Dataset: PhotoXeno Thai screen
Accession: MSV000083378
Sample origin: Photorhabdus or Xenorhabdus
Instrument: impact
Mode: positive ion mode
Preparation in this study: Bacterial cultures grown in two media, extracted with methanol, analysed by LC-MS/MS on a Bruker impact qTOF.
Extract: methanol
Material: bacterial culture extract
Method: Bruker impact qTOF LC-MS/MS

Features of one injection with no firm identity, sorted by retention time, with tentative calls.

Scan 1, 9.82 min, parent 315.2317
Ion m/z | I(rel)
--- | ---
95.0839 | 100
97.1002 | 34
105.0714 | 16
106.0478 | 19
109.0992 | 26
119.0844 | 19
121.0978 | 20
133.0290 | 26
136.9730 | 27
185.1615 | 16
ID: Fragments with one fitting formula: 106.0478 C3H8NO3+, 97.1002 C7H13+. Formula candidates: C18H35O2S+ (42% of fragment height). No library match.

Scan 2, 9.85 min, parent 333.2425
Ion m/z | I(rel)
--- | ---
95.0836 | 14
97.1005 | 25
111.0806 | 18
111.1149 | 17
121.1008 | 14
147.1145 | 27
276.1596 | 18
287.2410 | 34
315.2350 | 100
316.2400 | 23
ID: Best ion formula, uncertain: C21H33O3+.

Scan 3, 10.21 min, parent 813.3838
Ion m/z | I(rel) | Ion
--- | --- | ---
102.0662 | 24 | C3H8N3O+
120.0798 | 100 | C8H10N+
124.0799 | 24 | 
133.0855 | 42 | 
159.0920 | 41 | C10H11N2+
287.1759 | 25 | 
306.1613 | 38 | 
313.1550 | 28 | 
315.1704 | 54 | 
334.1556 | 47 | 
ID: Best ion formula, uncertain: C47H53N6O7+.

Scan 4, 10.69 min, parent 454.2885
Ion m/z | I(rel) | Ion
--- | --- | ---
282.2793 | 100 | C18H36NO+
283.2825 | 23 | 
313.2732 | 29 | C19H37O3+
314.2778 | 5 | 
ID: Probably LPE 16:0, C21H44NO7P, as [M+H]+.

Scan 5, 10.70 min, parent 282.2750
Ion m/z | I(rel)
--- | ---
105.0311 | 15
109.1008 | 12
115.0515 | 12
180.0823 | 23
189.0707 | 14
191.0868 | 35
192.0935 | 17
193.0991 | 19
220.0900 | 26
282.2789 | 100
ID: No confident formula. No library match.

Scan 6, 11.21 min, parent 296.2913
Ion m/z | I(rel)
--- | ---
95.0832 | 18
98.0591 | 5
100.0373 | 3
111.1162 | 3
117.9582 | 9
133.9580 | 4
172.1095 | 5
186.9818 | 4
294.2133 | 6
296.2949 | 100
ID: Fragments with one fitting formula: 111.1162 C8H15+. No confident formula. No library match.
